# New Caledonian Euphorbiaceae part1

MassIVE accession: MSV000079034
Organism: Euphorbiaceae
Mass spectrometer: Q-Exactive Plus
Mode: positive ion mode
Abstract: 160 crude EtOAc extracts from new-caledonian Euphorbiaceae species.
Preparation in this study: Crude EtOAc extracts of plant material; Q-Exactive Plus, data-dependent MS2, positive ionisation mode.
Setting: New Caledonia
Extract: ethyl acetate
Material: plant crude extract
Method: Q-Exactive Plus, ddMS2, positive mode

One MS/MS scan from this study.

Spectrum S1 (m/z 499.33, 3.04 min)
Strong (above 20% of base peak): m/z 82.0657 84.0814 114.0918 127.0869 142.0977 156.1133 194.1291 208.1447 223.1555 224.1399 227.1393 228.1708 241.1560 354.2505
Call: Fragments with one fitting formula: 156.1133 C7H14N3O+, 142.0977 C6H12N3O+, 127.0869 C6H11N2O+, 114.0918 C6H12NO+, 84.0814 C5H10N+, 82.0657 C5H8N+. Often a marker: 84.0814 (lysine or pipecolate immonium); isomers are possible.
